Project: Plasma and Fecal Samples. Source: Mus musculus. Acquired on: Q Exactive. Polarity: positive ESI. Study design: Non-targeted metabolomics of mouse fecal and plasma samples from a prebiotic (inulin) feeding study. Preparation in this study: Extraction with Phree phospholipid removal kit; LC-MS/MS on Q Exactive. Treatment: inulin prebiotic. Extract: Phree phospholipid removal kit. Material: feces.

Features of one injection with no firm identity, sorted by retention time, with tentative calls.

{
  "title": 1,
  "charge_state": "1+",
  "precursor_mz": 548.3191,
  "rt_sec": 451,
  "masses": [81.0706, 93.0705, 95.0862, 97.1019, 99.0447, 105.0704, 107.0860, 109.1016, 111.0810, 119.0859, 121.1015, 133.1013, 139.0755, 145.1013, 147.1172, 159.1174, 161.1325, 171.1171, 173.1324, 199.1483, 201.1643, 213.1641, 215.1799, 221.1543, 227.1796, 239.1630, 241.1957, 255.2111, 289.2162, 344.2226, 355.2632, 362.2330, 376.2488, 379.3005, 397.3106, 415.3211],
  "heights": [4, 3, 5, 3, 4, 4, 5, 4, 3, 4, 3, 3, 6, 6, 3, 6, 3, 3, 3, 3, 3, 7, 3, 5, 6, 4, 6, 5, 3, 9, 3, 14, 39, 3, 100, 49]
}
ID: Low-mass fragments fit 159.1174 C12H15+, 145.1013 C11H13+, 95.0862 C7H11+. Ranked ion formulas (unconfirmed): C28H47NNaO8+, score 0.18. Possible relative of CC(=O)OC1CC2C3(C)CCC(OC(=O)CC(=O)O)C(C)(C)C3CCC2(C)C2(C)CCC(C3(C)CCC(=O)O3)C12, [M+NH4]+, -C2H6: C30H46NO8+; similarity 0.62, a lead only.

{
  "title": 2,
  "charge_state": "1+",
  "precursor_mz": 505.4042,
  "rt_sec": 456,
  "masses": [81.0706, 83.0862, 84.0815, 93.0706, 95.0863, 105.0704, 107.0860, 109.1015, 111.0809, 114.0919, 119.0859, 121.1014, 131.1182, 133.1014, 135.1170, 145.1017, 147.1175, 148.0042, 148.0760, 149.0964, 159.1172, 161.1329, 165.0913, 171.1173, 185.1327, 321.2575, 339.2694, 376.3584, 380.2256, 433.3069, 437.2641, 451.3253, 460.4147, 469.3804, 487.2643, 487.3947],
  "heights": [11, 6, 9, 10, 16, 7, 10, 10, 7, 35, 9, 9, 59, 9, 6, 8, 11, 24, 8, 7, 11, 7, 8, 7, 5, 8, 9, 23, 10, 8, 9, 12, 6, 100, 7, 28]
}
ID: Mass differences fit H2O to 487.3947. Low-mass fragments fit 171.1173 C13H15+, 161.1329 C12H17+, 159.1172 C12H15+, 149.0964 C10H13O+, 147.1175 C11H15+, 145.1017 C11H13+, 135.1170 C10H15+, 133.1014 C10H13+, 131.1182 C6H15N2O+, 121.1014 C9H13+, 119.0859 C9H11+, 114.0919 C6H12NO+, 111.0809 C7H11O+, 109.1015 C8H13+, 107.0860 C8H11+, 105.0704 C8H9+, 95.0863 C7H11+, 93.0706 C7H9+, 84.0815 C5H10N+, 83.0862 C6H11+, 81.0706 C6H9+.

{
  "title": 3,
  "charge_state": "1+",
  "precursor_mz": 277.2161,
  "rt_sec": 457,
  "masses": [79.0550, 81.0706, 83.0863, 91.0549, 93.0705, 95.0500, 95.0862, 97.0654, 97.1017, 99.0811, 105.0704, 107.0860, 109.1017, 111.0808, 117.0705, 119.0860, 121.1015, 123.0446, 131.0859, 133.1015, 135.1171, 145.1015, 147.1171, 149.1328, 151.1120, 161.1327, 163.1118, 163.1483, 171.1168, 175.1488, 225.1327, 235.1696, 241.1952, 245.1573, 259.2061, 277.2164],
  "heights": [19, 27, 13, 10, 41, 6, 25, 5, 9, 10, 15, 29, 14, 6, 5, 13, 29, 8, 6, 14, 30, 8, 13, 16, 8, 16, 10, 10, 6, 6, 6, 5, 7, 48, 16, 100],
  "ion": ["C6H7+ loss of C12H22O2", "C6H9+ loss of C12H20O2", "C6H11+ loss of C12H18O2", "C7H7+ loss of C11H22O2", "C7H9+ loss of C11H20O2", "C6H7O+ loss of C12H22O", "C7H11+ loss of C11H18O2", "C6H9O+ loss of C12H20O", "C7H13+ loss of C11H16O2", "C6H11O+ loss of C12H18O", "C8H9+ loss of C10H20O2", "C8H11+ loss of C10H18O2", "C8H13+ loss of C10H16O2", "C7H11O+ loss of C11H18O", "C9H9+ loss of C9H20O2", "C9H11+ loss of C9H18O2", "C9H13+ loss of C9H16O2", "C7H7O2+ loss of C11H22", "C10H11+ loss of C8H18O2", "C10H13+ loss of C8H16O2", "C10H15+ loss of C8H14O2", "C11H13+ loss of C7H16O2", "C11H15+ loss of C7H14O2", "C11H17+ loss of C7H12O2", "C10H15O+ loss of C8H14O", "C12H17+ loss of C6H12O2", "C11H15O+ loss of C7H14O", "C12H19+ loss of C6H10O2", "", "C13H19+ loss of C5H10O2", "", "C15H23O2+ loss of C3H6", "C18H25+ loss of 2 H2O", "", "C18H27O+ loss of H2O", "C18H29O2+ precursor"]
}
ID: Ion formula C18H29O2+; adduct and structure open.

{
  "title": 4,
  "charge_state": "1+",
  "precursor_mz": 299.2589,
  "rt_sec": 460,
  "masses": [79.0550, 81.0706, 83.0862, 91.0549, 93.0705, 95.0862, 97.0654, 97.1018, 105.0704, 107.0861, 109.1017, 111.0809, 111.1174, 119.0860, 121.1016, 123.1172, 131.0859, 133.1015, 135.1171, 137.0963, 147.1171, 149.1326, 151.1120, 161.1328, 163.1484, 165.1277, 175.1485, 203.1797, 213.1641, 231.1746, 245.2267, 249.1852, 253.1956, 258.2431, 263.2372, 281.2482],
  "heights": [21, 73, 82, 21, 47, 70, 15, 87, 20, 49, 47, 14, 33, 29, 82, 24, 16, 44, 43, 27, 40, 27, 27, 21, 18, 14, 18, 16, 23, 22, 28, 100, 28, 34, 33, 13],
  "ion": ["C6H7+", "C6H9+", "C6H11+", "C7H7+", "C7H9+", "C7H11+", "C6H9O+", "C7H13+", "C8H9+ loss of C10H26O3", "C8H11+ loss of C10H24O3", "C8H13+ loss of C10H22O3", "C7H11O+ loss of C11H24O2", "C8H15+ loss of C10H20O3", "C9H11+ loss of C9H24O3", "C9H13+ loss of C9H22O3", "C9H15+ loss of C9H20O3", "C10H11+ loss of C8H24O3", "C10H13+ loss of C8H22O3", "C10H15+ loss of C8H20O3", "C9H13O+ loss of C9H22O2", "C11H15+ loss of C7H20O3", "C11H17+ loss of C7H18O3", "C10H15O+ loss of C8H20O2", "C12H17+ loss of C6H18O3", "C12H19+ loss of C6H16O3", "", "", "C15H23+ loss of C3H12O3", "", "", "C18H29+ loss of 3 H2O", "", "", "", "C18H31O+ loss of 2 H2O", "C18H33O2+ loss of H2O"]
}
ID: Ion formula C18H35O3+; adduct and structure open.

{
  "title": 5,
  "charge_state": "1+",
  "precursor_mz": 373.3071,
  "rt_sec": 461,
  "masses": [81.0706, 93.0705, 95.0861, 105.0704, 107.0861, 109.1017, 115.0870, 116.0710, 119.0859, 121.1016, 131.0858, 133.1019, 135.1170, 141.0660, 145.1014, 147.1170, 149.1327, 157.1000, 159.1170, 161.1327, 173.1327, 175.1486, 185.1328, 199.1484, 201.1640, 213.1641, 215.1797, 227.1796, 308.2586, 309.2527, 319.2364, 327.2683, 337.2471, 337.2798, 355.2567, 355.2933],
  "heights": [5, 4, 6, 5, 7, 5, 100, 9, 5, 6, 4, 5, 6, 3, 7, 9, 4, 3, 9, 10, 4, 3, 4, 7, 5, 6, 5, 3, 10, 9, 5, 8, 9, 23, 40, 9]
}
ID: Low-mass fragments fit 161.1327 C12H17+, 159.1170 C12H15+, 147.1170 C11H15+, 145.1014 C11H13+, 135.1170 C10H15+, 133.1019 C10H13+, 121.1016 C9H13+, 119.0859 C9H11+, 116.0710 C5H10NO2+, 115.0870 C5H11N2O+, 107.0861 C8H11+, 95.0861 C7H11+, 81.0706 C6H9+.

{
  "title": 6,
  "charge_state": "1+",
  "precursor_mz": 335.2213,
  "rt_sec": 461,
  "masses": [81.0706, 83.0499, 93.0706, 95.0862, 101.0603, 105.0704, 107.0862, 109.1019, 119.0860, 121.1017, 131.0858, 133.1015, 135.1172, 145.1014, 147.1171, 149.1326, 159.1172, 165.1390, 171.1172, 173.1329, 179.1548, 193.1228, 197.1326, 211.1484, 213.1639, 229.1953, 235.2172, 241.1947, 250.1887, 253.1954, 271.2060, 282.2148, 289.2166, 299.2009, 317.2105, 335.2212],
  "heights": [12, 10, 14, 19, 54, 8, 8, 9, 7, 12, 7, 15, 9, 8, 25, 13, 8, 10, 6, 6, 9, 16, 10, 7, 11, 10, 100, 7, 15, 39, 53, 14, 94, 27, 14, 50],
  "ion": ["C6H9+", "C5H7O+", "C7H9+", "C7H11+", "C5H9O2+", "C8H9+", "C8H11+", "C8H13+", "C9H11+", "C9H13+", "C10H11+", "C10H13+", "C10H15+", "C11H13+ loss of C9H18O4", "C11H15+ loss of C9H16O4", "C11H17+ loss of C9H14O4", "C12H15+ loss of C8H16O4", "", "C13H15+ loss of C7H16O4", "C13H17+ loss of C7H14O4", "", "C12H17O2+ loss of C8H14O2", "", "", "C16H21+ loss of C4H10O4", "C17H25+ loss of C3H6O4", "", "C18H25+ loss of C2H6O4", "", "C19H25+ loss of CH6O4", "C19H27O+ loss of CH2O2 + H2O", "", "C19H29O2+ loss of CH2O2", "C20H27O2+ loss of 2 H2O", "C20H29O3+ loss of H2O", "C20H31O4+ precursor"]
}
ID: Likely formula C20H30O4 ([M+H]+, ion C20H31O4+).
Structure candidates for C20H30O4 [M+H]+, most likely first: 32% C=CC1(C)CC(O)C2(CCC3C(C)(C(=O)O)CCCC3(C)C2=O)C1 | 12% CC1(C(=O)O)CCCC2(C)C3CCC4CC3(CCC12)CC4C(=O)O | 10% Agathic acid, C=C1CCC2C(C)(C(=O)O)CCCC2(C)C1CCC(C)=CC(=O)O | 3% CC12CCC3C(CCC4C(C)(C(=O)O)CCCC34C)(C1)OC(=O)C2 | 43% not listed

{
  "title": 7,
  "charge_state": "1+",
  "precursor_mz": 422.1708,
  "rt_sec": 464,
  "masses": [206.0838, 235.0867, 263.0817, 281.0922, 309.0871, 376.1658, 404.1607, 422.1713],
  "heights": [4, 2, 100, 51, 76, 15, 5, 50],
  "ion": ["", "", "C16H11N2O2+ loss of C7H13NO3", "C16H13N2O3+ loss of C7H11NO2", "C17H13N2O4+ loss of C6H11NO", "C22H22N3O3+ loss of CH2O2", "C23H22N3O4+ loss of H2O", "C23H24N3O5+ precursor"]
}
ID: Likely formula C23H23N3O5 ([M+H]+, ion C23H24N3O5+).
Structure candidates for C23H23N3O5 [M+H]+, most likely first: 11% CC(C)CC(NC(=O)c1cc2c([nH]c3ccccc32)c(-c2ccc(CO)o2)n1)C(=O)O (in silico) | 8% CCC(C)C(NC(=O)c1cc2c([nH]c3ccccc32)c(-c2ccc(CO)o2)n1)C(=O)O (in silico) | 81% not listed

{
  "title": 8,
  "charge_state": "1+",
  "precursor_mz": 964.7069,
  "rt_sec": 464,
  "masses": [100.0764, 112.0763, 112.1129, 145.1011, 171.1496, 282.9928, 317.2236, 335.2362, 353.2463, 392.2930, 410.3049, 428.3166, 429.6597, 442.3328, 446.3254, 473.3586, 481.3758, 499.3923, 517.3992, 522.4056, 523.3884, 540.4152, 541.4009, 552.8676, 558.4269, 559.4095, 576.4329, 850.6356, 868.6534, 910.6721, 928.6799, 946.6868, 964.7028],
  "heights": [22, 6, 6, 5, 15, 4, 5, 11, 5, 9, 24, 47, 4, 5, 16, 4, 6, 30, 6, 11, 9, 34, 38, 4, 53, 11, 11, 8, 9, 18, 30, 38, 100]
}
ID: Low-mass fragments fit 145.1011 C11H13+, 112.1129 C7H14N+, 112.0763 C6H10NO+, 100.0764 C5H10NO+.

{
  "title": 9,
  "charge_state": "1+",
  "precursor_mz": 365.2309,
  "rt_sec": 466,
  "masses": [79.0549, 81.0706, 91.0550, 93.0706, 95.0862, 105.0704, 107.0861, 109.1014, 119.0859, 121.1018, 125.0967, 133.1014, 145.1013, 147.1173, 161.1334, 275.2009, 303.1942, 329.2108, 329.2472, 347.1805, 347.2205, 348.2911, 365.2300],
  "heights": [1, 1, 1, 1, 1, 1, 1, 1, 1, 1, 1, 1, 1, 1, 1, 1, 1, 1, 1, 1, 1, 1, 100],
  "ion": ["C6H7+", "C6H9+", "C7H7+", "C7H9+", "C7H11+", "C8H9+", "C8H11+", "C8H13+", "C9H11+", "C9H13+", "C8H13O+", "C10H13+", "C11H13+", "C11H15+", "C12H17+", "C18H27O2+ loss of CH7NaO3", "C17H28NaO3+ loss of C2H6O2", "", "", "", "C19H32NaO4+ loss of H2O", "", "C19H34NaO5+ precursor"]
}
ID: Ion formula probably C19H34NaO5+. Another ion of the same compound would help confirm this.

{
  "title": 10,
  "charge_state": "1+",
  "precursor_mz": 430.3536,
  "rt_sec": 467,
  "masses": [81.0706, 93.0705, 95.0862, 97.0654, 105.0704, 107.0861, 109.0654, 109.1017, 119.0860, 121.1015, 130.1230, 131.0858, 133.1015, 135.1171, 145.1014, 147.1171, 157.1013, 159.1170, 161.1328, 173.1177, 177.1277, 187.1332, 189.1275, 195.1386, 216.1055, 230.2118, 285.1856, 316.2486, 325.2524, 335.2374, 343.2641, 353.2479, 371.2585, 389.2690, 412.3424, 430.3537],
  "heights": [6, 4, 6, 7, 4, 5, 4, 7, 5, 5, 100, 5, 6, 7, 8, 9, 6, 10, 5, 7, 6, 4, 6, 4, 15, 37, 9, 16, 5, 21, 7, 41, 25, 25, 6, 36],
  "ion": ["C6H9+", "C7H9+", "C7H11+", "C6H9O+", "", "C8H11+", "C7H9O+", "C8H13+", "C9H11+", "C9H13+", "C7H16NO+", "C10H11+", "C10H13+", "C10H15+", "C11H13+", "C11H15+", "C12H13+", "C12H15+", "C12H17+", "C9H17O3+", "C12H17O+", "C10H19O3+", "C13H17O+", "", "", "C13H28NO2+", "", "C17H34NO4+ loss of C7H14O", "", "", "", "", "", "", "C24H46NO4+ loss of H2O", "C24H48NO5+ precursor"]
}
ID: Ion formula probably C24H48NO5+.

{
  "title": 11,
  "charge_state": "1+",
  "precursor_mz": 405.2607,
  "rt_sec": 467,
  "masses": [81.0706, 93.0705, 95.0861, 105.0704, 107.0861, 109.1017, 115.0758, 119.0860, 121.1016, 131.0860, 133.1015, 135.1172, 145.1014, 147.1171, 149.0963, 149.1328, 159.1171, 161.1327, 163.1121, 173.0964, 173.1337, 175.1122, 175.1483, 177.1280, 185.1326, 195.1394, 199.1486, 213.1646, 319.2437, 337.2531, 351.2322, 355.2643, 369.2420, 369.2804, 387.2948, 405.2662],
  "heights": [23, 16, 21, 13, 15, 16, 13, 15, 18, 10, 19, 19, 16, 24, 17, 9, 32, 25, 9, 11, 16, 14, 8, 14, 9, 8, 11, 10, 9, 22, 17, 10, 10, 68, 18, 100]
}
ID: Low-mass fragments fit 173.1337 C13H17+, 161.1327 C12H17+, 159.1171 C12H15+, 149.1328 C11H17+, 147.1171 C11H15+, 145.1014 C11H13+, 135.1172 C10H15+, 133.1015 C10H13+, 131.0860 C10H11+, 121.1016 C9H13+, 119.0860 C9H11+, 115.0758 C6H11O2+, 109.1017 C8H13+, 107.0861 C8H11+, 105.0704 C8H9+, 95.0861 C7H11+, 93.0705 C7H9+, 81.0706 C6H9+.

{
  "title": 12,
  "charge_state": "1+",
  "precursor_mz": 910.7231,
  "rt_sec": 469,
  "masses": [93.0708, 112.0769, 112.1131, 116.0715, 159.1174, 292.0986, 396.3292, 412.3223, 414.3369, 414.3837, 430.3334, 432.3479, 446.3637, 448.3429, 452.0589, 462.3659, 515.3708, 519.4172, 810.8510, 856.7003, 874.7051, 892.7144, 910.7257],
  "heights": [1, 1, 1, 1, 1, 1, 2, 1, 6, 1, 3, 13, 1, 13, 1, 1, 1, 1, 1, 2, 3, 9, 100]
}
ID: Mass differences fit H2O to 892.7144, 2 H2O to 874.7051. Low-mass fragments fit 112.1131 C7H14N+.

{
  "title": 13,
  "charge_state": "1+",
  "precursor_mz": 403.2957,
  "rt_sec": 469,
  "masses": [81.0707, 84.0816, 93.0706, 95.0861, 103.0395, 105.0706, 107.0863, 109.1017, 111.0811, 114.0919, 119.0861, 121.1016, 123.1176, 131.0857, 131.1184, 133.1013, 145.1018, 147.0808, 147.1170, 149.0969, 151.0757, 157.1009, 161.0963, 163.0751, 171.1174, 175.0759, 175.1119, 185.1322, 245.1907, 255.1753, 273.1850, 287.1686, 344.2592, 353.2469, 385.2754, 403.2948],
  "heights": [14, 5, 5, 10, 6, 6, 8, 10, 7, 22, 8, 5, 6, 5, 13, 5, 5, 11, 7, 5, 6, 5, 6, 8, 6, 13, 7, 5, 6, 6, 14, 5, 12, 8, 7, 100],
  "ion": ["C6H9+", "C5H10N+", "C7H9+", "C7H11+", "C4H7O3+", "C8H9+", "C8H11+", "C8H13+", "C7H11O+", "C6H12NO+", "C9H11+", "C9H13+", "C9H15+", "C10H11+", "C6H15N2O+", "C10H13+", "C11H13+", "C10H11O+", "C11H15+", "C10H13O+", "C9H11O2+", "C12H13+", "C11H13O+", "C10H11O2+", "C13H15+", "C11H11O2+", "C12H15O+", "C14H17+", "C17H25O+ loss of C7H14N2O2", "C18H23O+ loss of C6H16N2O2", "C18H25O2+ loss of C6H14N2O", "", "C22H34NO2+ loss of C2H5NO", "", "", "C24H39N2O3+ precursor"]
}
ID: Ion formula probably C24H39N2O3+. Another ion of the same compound would help confirm this.

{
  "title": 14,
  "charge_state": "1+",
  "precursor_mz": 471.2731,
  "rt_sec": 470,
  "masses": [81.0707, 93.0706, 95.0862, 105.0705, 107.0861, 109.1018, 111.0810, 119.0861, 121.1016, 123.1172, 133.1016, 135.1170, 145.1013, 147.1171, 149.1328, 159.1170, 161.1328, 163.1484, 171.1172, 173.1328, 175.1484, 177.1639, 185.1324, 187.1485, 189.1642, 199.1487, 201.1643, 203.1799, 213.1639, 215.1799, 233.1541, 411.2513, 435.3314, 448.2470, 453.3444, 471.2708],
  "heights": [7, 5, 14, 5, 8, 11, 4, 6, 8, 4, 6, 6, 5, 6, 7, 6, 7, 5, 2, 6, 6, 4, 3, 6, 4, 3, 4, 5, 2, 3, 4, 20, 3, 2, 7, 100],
  "ion": ["C6H9+", "C7H9+", "C7H11+", "C8H9+", "C8H11+", "C8H13+", "C7H11O+", "C9H11+", "C9H13+", "C9H15+", "C10H13+", "C10H15+", "C11H13+", "C11H15+", "C11H17+", "C12H15+", "C12H17+", "C12H19+", "C13H15+", "C13H17+", "C13H19+", "C13H21+", "C14H17+", "C14H19+", "C14H21+", "C15H19+", "C15H21+", "C15H23+", "C16H21+", "C16H23+", "C15H21O2+", "C24H36NaO4+ loss of C2H4O2", "", "", "", "C26H40NaO6+ precursor"]
}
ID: Ion formula probably C26H40NaO6+.

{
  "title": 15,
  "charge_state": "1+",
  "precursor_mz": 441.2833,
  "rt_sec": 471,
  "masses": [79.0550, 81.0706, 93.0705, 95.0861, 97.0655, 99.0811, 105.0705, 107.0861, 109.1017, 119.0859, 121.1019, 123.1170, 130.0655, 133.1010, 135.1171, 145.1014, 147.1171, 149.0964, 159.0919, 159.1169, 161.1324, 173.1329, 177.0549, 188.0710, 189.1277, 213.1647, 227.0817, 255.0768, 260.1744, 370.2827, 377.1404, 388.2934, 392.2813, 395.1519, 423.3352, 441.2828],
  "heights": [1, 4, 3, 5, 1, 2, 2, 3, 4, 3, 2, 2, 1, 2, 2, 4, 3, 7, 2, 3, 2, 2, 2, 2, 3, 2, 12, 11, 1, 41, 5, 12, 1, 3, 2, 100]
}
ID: Low-mass fragments fit 161.1324 C12H17+, 159.1169 C12H15+, 159.0919 C10H11N2+, 149.0964 C10H13O+, 147.1171 C11H15+, 145.1014 C11H13+, 133.1010 C10H13+, 123.1170 C9H15+, 121.1019 C9H13+, 119.0859 C9H11+, 109.1017 C8H13+, 107.0861 C8H11+, 105.0705 C8H9+, 95.0861 C7H11+, 93.0705 C7H9+, 81.0706 C6H9+.

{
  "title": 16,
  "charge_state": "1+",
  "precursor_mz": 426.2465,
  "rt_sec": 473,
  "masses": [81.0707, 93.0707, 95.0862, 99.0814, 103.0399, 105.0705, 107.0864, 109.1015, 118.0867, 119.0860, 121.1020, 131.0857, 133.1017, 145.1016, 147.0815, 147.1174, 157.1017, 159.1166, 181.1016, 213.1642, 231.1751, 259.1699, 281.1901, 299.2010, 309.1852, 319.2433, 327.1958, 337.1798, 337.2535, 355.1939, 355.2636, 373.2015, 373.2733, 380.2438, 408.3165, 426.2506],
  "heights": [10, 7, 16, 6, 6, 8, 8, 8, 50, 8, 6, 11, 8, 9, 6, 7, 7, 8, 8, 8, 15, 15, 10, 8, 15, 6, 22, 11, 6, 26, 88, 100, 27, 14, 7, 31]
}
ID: Low-mass fragments fit 159.1166 C12H15+, 157.1017 C12H13+, 147.1174 C11H15+, 145.1016 C11H13+, 133.1017 C10H13+, 131.0857 C10H11+, 121.1020 C9H13+, 119.0860 C9H11+, 118.0867 C5H12NO2+, 109.1015 C8H13+, 107.0864 C8H11+, 105.0705 C8H9+, 103.0399 C4H7O3+, 99.0814 C6H11O+, 95.0862 C7H11+, 93.0707 C7H9+, 81.0707 C6H9+.
